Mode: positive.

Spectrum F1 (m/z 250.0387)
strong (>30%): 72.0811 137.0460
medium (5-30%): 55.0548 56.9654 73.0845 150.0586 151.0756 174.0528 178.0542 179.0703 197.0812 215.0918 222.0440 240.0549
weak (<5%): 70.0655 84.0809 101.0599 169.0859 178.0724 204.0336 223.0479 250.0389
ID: Probably not a sample metabolite as such: calcium adduct ion, CaC10H12NO4+. This scan alone may not settle the call. Elutes at 33 s.

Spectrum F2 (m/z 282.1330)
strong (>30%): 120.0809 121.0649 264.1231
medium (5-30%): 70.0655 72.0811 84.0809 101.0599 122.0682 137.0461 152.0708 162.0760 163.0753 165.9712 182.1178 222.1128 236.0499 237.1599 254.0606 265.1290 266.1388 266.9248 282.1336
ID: Ion formula probably C14H20NO5+. This scan alone may not settle the call. Elutes at 31 s.
Fragment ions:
70.0655: C4H8N+
72.0811: C4H10N+
84.0809: C5H10N+
101.0599: C5H9O2+
120.0809: C8H10N+
121.0649: C8H9O+
152.0708: C8H10NO2+
162.0760: C6H12NO4+
163.0753: C10H11O2+
182.1178: C10H16NO2+
222.1128: C12H16NO3+ loss of C2H4O2
264.1231: C14H18NO4+ loss of H2O
282.1336: precursor

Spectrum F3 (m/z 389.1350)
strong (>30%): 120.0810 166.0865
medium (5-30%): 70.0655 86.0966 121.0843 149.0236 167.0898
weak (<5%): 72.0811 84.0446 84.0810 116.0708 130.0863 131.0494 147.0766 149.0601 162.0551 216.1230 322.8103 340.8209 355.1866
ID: Formula candidates: C19H21N2O7+ (80% of fragment height). Top candidate: [M+H]+ of C19H20N2O7. If C19H21N2O7+: fragment formulas: 166.0865 C9H12NO2+, 162.0551 C9H8NO2+, 149.0236 C8H5O3+, 120.0810 C8H10N+, 86.0966 C5H12N+, 84.0810 C5H10N+, 70.0655 C4H8N+. Elutes at 32 s.

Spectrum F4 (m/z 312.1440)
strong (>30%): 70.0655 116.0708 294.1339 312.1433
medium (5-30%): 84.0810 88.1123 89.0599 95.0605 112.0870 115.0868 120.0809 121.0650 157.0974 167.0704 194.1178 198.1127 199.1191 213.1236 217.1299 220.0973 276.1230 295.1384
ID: Formula candidates: C15H22NO6+ (63% of fragment height). Top candidate: [M+H]+ of C15H21NO6. If C15H22NO6+: fragment formulas: 294.1339 C15H20NO5+, 276.1230 C15H18NO4+, 220.0973 C12H14NO3+, 198.1127 C10H16NO3+, 194.1178 C11H16NO2+, 167.0704 C9H11O3+, 121.0650 C8H9O+, 120.0809 C8H10N+, 116.0708 C5H10NO2+, 89.0599 C4H9O2+, 88.1123 C5H14N+, 84.0810 C5H10N+, 70.0655 C4H8N+. Neutral losses: H2O to 294.1339. Elutes at 26 s.

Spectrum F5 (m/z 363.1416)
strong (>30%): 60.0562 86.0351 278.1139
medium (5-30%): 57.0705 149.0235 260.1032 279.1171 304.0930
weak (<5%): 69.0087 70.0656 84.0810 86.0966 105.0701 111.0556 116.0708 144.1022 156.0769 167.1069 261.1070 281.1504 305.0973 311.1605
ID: By mass alone: 57.0705 C4H9+. Elutes at 39 s.

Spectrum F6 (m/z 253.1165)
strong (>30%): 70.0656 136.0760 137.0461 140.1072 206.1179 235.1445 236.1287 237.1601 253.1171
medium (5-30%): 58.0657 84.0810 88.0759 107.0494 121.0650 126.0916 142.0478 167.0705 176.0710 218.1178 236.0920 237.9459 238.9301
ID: Ion C10H18N2NaO4+, likely [M+Na]+ of C10H18N2O4; structure open. Another ion of the same compound would help confirm this. Elutes at 32 s.
Fragment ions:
58.0657: C3H8N+
70.0656: C4H8N+
84.0810: C5H10N+
88.0759: C4H10NO+
107.0494: C7H7O+
121.0650: C8H9O+
126.0916: C7H12NO+
136.0760: C8H10NO+
140.1072: C8H14NO+
142.0478: C4H9NNaO3+
167.0705: C9H11O3+ loss of CH7N2NaO
176.0710: C10H10NO2+ loss of H8NNaO2
253.1171: precursor

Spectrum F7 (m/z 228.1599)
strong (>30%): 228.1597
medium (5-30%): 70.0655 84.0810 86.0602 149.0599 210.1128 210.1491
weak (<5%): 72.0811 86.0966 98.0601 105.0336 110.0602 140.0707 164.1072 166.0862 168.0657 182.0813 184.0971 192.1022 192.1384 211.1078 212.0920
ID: Ion formula probably C12H22NO3+. Elutes at 29 s.
Fragment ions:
70.0655: C4H8N+
72.0811: C4H10N+
84.0810: C5H10N+
86.0602: C4H8NO+
86.0966: C5H12N+
98.0601: C5H8NO+
105.0336: C7H5O+
110.0602: C6H8NO+
140.0707: C7H10NO2+ loss of C5H12O
164.1072: C10H14NO+ loss of C2H8O2
166.0862: C9H12NO2+ loss of C3H10O
184.0971: C9H14NO3+ loss of C3H8
192.1384: C12H18NO+ loss of 2 H2O
210.1491: C12H20NO2+ loss of H2O
228.1597: precursor

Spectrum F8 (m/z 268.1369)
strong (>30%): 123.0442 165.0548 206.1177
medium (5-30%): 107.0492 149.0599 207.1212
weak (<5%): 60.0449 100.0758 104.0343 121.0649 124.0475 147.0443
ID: Ion formula probably C14H22NO2S+. Elutes at 41 s.
Fragment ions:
60.0449: C2H6NO+
107.0492: C7H7O+
123.0442: C7H7O2+
149.0599: C9H9O2+
206.1177: C12H16NO2+ loss of C2H6S
Ranked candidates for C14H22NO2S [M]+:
0.18 C[S+](C)CCCNC(=O)CCc1ccc(O)cc1 (in silico)
0.82 something else

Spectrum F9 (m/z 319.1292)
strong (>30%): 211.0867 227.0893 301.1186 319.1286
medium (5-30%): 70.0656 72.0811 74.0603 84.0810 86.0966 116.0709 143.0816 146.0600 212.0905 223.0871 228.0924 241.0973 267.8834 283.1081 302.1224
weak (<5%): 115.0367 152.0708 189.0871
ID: Ion C16H19N2O5+, likely [M+H]+ of C16H18N2O5; structure open. Elutes at 42 s.
Fragment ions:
70.0656: C4H8N+
72.0811: C4H10N+
74.0603: C3H8NO+
84.0810: C5H10N+
86.0966: C5H12N+
116.0709: C5H10NO2+
143.0816: C6H11N2O2+
146.0600: C9H8NO+
189.0871: C7H13N2O4+
211.0867: C13H11N2O+
223.0871: C14H11N2O+ loss of C2H8O4
241.0973: C14H13N2O2+ loss of C2H6O3
283.1081: C16H15N2O3+ loss of 2 H2O
301.1186: C16H17N2O4+ loss of H2O
319.1286: precursor
Ranked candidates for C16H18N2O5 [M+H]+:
0.11 1-(9H-pyrido[3,4-b]indol-1-yl)pentane-1,2,3,4,5-pentol, OCC(O)C(O)C(O)C(O)c1nccc2c1[nH]c1ccccc12 (in silico)
0.06 OCc1cc2c([nH]c3ccccc32)c(C(O)C(O)C(O)CO)n1
0.04 1-(1H-perimidin-2-yl)pentane-1,2,3,4,5-pentol, OCC(O)C(O)C(O)C(O)C1=Nc2cccc3cccc(c23)N1
0.79 something else

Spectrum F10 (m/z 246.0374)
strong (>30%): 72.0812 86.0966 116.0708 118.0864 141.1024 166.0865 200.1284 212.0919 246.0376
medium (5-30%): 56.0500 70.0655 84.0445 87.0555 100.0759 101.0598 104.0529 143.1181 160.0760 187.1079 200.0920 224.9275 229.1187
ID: The ion is C10H9NNaO5+. Another ion of the same compound would help confirm this. Some main peaks are unassigned, so the spectrum may be mixed. Elutes at 32 s.

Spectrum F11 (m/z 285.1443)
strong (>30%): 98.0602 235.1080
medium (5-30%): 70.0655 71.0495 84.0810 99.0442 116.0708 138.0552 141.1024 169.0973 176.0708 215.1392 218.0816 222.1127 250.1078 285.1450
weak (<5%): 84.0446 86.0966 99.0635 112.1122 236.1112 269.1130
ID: Ion formula probably C13H21N2O5+. Elutes at 30 s.
Fragment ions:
70.0655: C4H8N+
71.0495: C4H7O+
84.0446: C4H6NO+
84.0810: C5H10N+
98.0602: C5H8NO+
99.0442: C5H7O2+
116.0708: C5H10NO2+
138.0552: C7H8NO2+
141.1024: C7H13N2O+
169.0973: C8H13N2O2+
176.0708: C10H10NO2+
215.1392: C10H19N2O3+ loss of C3H2O2
218.0816: C12H12NO3+ loss of CH9NO2
222.1127: C12H16NO3+ loss of CH5NO2
235.1080: C12H15N2O3+ loss of CH6O2
250.1078: C13H16NO4+ loss of H2O + NH3
269.1130: C12H17N2O5+ loss of CH4
285.1450: precursor

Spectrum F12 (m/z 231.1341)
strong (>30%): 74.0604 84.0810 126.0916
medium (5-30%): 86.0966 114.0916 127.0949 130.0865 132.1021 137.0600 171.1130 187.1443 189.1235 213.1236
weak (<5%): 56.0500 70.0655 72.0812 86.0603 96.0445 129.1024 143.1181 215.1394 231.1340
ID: [M+H]+ of C10H18N2O4, probably N,N'-Diacetyl-lysine, CC(=O)NCCCCC(NC(C)=O)C(=O)O. Likely class: Carboxylic acids and derivatives. Elutes at 32 s.
Fragment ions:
74.0604: C3H8NO+
84.0810: C5H10N+
86.0966: C5H12N+
114.0916: C6H12NO+
126.0916: C7H12NO+
129.1024: C6H13N2O+
130.0865: C6H12NO2+
132.1021: C6H14NO2+ loss of C4H5NO2
137.0600: C8H9O2+ loss of C2H10N2O2
171.1130: C8H15N2O2+ loss of C2H4O2
187.1443: C9H19N2O2+ loss of CO2
189.1235: C8H17N2O3+ loss of C2H2O
213.1236: C10H17N2O3+ loss of H2O
231.1340: precursor
Ranked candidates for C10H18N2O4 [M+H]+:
0.74 N,N'-Diacetyl-lysine, CC(=O)NCCCCC(NC(C)=O)C(=O)O
0.26 something else

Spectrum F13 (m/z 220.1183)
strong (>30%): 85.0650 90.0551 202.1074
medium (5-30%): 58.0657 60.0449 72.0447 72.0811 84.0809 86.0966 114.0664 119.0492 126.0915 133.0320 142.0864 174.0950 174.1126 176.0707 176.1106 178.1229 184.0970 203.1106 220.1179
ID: Tentatively pantothenic acid, CC(C)(CO)C(O)C(=O)NCCC(=O)O (C9H17NO5, [M+H]+). Elutes at 29 s.
Fragment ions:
58.0657: C3H8N+
60.0449: C2H6NO+
72.0447: C3H6NO+
72.0811: C4H10N+
84.0809: C5H10N+
85.0650: C5H9O+
86.0966: C5H12N+
90.0551: C3H8NO2+
119.0492: C8H7O+
126.0915: C7H12NO+ loss of C2H6O4
142.0864: C7H12NO2+ loss of C2H6O3
174.1126: C8H16NO3+ loss of CH2O2
184.0970: C9H14NO3+ loss of 2 H2O
202.1074: C9H16NO4+ loss of H2O
220.1179: precursor
Ranked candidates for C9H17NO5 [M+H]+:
0.66 pantothenic acid, CC(C)(CO)C(O)C(=O)NCCC(=O)O
0.04 CC(C)(CO)C(O)C(=O)OCCC(N)=O
0.30 something else

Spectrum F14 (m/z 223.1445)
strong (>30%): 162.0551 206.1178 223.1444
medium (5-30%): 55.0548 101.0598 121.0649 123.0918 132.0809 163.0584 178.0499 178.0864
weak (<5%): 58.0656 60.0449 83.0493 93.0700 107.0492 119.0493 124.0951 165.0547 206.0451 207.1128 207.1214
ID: Ion C12H19N2O2+, likely [M+NH4]+ of C12H15NO2; structure open. Elutes at 33 s.

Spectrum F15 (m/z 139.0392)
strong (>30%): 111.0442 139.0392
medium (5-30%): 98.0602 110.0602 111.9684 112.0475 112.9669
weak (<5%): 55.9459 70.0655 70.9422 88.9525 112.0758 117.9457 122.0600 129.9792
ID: Ion C7H7O3+, likely [M+H]+ of C7H6O3; structure open. Elutes at 36 s.
Fragment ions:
111.0442: C6H7O2+ loss of CO
139.0392: precursor
Ranked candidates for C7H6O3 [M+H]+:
0.11 COC1=CC(=O)C=CC1=O
0.10 4-methoxycyclohexa-3,5-diene-1,2-dione, COC1=CC(=O)C(=O)C=C1
0.05 2,5-Dihydroxybenzaldehyde, O=Cc1cc(O)ccc1O
0.05 2-hydroxy-5-methylcyclohexa-2,5-diene-1,4-dione, CC1=CC(=O)C(O)=CC1=O
0.69 something else

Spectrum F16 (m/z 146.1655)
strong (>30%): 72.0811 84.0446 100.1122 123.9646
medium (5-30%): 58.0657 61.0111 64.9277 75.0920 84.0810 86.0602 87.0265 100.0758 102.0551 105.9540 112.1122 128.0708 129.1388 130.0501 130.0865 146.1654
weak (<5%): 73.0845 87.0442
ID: [M+H]+ of C7H19N3, probably spermidine, NCCCCNCCCN. Some main peaks are unassigned, so the spectrum may be mixed. Elutes at 28 s.

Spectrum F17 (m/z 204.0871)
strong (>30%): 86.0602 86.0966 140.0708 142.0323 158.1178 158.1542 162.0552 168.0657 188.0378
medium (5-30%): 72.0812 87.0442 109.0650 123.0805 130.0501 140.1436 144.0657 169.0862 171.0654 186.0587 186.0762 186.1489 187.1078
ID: Ion C8H14NO5+, likely [M+H]+ of C8H13NO5; structure open. Elutes at 28 s.

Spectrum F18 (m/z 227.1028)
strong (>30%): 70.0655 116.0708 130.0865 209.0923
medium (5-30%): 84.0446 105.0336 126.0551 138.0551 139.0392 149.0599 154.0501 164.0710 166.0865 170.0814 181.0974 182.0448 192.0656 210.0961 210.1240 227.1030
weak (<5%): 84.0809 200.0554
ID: Tentatively PyroGlu-Pro, O=C1CCC(C(=O)N2CCCC2C(=O)O)N1 or a related isomer (C10H14N2O4, [M+H]+). Likely class: Carboxylic acids and derivatives. Elutes at 34 s.
Fragment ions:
70.0655: C4H8N+
84.0446: C4H6NO+
84.0809: C5H10N+
105.0336: C7H5O+
116.0708: C5H10NO2+
126.0551: C6H8NO2+
130.0865: C6H12NO2+ loss of C4H3NO2
138.0551: C7H8NO2+ loss of C3H7NO2
139.0392: C7H7O3+ loss of C3H8N2O
149.0599: C9H9O2+ loss of CH6N2O2
154.0501: C7H8NO3+ loss of C3H7NO
164.0710: C9H10NO2+ loss of CH5NO2
166.0865: C9H12NO2+ loss of CH3NO2
170.0814: C8H12NO3+ loss of C2H3NO
181.0974: C9H13N2O2+ loss of CH2O2
182.0448: C8H8NO4+ loss of C2H7N
192.0656: C10H10NO3+ loss of H2O + NH3
209.0923: C10H13N2O3+ loss of H2O
227.1030: precursor

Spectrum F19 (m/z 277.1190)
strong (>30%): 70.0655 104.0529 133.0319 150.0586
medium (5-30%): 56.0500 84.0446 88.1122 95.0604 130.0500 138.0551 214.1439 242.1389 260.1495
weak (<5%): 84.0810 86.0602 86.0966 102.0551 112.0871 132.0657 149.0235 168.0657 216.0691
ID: By mass alone: 138.0551 C7H8NO2+, 130.0500 C5H8NO3+, 95.0604 C5H7N2+, 84.0446 C4H6NO+, 70.0655 C4H8N+, 56.0500 C3H6N+. Commonly read as 84.0446 (glutamate or glutamine fragment), 70.0655 (proline immonium), though other structures fit. Elutes at 29 s.

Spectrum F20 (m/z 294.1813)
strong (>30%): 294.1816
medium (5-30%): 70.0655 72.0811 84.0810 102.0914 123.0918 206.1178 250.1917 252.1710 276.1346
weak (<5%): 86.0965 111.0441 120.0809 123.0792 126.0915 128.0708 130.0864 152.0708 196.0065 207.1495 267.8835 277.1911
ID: Ion formula probably C15H24N3O3+. This scan alone may not settle the call. Elutes at 30 s.
Fragment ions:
70.0655: C4H8N+
72.0811: C4H10N+
84.0810: C5H10N+
86.0965: C5H12N+
102.0914: C5H12NO+
111.0441: C6H7O2+
120.0809: C8H10N+
123.0792: C6H9N3+•
123.0918: C7H11N2+
126.0915: C7H12NO+
128.0708: C6H10NO2+
130.0864: C6H12NO2+
152.0708: C8H10NO2+
206.1178: C12H16NO2+ loss of C3H8N2O
207.1495: C12H19N2O+ loss of C3H5NO2
250.1917: C14H24N3O+ loss of CO2
252.1710: C13H22N3O2+ loss of C2H2O
294.1816: precursor
Ranked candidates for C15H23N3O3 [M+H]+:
0.08 Lysylphenylalanine, NCCCCC(N)C(=O)NC(Cc1ccccc1)C(=O)O
0.08 phenylalanyllysine, NCCCCC(NC(=O)C(N)Cc1ccccc1)C(=O)O
0.84 something else

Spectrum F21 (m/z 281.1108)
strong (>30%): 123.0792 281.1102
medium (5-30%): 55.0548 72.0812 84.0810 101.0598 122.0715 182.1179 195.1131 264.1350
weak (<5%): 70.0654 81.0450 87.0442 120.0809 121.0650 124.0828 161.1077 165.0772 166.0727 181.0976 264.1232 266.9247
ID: By mass alone: 166.0727 C6H8N5O+, 122.0715 C6H8N3+, 121.0650 C8H9O+, 120.0809 C8H10N+, 101.0598 C5H9O2+, 87.0442 C4H7O2+, 84.0810 C5H10N+, 81.0450 C4H5N2+, 72.0812 C4H10N+, 70.0654 C4H8N+, 55.0548 C4H7+. Commonly read as 84.0810 (lysine or pipecolate immonium), though other structures fit. Elutes at 34 s.

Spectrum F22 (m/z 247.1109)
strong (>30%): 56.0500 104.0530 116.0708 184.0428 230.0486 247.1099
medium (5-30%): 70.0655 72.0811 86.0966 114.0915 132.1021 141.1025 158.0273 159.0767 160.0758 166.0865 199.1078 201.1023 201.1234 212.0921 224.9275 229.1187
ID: Likely Methionylproline, CSCCC(N)C(=O)N1CCCC1C(=O)O or a close isomer (C10H18N2O3S, [M+H]+). Likely class: Carboxylic acids and derivatives. Elutes at 36 s.
Fragment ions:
56.0500: C3H6N+
70.0655: C4H8N+
72.0811: C4H10N+
86.0966: C5H12N+
104.0530: C4H10NS+
114.0915: C6H12NO+
116.0708: C5H10NO2+
132.1021: C6H14NO2+
141.1025: C7H13N2O+
158.0273: C6H8NO2S+ loss of C4H11NO
159.0767: C6H11N2O3+ loss of C4H8S
160.0758: C10H10NO+ loss of H9NO2S
166.0865: C9H12NO2+ loss of CH7NOS
184.0428: C8H10NO2S+ loss of C2H9NO
199.1078: C9H15N2O3+ loss of CH4S
201.1234: C9H17N2O3+ loss of CH2S
247.1099: precursor
Ranked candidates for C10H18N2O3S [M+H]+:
0.75 Methionylproline, CSCCC(N)C(=O)N1CCCC1C(=O)O
0.25 something else

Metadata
Source: Mus musculus
Instrument: Q Exactive
Preparation in this study: Feces extracted with cold 50% methanol (10 uL per mg), bead homogenized. UHPLC Kinetex C18, water/acetonitrile with 0.1% formic acid, 10 min gradient, Q Exactive, positive ESI, DDA.
Run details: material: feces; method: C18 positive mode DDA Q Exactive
Data set: Maternal Infant Mouse Antibiotics
Keywords: antibiotics, milk
